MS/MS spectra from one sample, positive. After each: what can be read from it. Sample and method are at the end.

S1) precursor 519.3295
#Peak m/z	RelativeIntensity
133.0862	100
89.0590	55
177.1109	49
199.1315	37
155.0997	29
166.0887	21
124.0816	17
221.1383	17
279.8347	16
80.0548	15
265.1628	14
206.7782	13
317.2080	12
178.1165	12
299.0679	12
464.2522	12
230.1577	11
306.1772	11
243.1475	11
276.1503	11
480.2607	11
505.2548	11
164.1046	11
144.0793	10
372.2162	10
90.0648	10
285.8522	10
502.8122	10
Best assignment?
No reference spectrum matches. No formula scored well. By mass alone: 133.0862 C6H13O3+, 89.0590 C4H9O2+. Commonly read as 133.0862 (polyethylene glycol unit), 89.0590 (polyethylene glycol unit), though other structures fit. Retention time: 246 s.

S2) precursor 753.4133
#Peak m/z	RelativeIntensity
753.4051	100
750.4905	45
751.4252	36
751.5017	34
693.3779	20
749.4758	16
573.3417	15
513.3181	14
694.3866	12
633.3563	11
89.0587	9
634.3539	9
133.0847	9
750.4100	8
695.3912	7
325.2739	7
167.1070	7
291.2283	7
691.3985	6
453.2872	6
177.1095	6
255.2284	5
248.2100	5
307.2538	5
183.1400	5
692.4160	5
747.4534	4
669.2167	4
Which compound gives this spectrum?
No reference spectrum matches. No formula scored well. By mass alone: 89.0587 C4H9O2+. Commonly read as 89.0587 (polyethylene glycol unit), though other structures fit. Retention time: 406 s.

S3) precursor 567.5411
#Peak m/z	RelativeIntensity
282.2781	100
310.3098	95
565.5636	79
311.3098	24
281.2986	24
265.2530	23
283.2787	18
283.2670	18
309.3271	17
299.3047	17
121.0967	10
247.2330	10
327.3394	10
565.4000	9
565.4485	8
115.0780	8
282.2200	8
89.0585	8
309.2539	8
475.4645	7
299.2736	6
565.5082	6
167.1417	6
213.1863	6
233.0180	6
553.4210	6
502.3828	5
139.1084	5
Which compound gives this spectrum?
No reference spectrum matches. No formula scored well. By mass alone: 121.0967 C4H13N2O2+, 89.0585 C4H9O2+. Retention time: 565 s.

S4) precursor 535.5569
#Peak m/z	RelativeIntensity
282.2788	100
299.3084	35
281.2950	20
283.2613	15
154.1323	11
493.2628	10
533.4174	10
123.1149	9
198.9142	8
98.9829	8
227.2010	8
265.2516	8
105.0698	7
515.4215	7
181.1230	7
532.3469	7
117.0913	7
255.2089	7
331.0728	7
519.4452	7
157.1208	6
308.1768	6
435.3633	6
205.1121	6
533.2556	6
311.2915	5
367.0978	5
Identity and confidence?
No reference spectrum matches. No formula scored well. By mass alone: 117.0913 C6H13O2+, 105.0698 C8H9+. Retention time: 549 s.

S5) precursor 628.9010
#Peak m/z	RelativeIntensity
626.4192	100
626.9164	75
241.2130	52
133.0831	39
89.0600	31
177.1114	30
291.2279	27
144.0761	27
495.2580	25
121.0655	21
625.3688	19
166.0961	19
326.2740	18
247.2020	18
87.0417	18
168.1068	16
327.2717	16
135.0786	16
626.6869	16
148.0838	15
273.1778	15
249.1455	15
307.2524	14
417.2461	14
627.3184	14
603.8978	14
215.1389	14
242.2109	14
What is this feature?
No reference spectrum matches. No formula scored well. By mass alone: 144.0761 C5H10N3O2+, 121.0655 C8H9O+, 89.0600 C4H9O2+. Commonly read as 89.0600 (polyethylene glycol unit), though other structures fit. Retention time: 396 s.

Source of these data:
Species: Homo sapiens
Instrument: maXis impact HD
Method: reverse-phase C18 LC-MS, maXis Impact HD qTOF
Extract: 90% ethanol-water
Material: stool (fecal swab)
Dataset: American Gut Phase 1 - Metabolomics
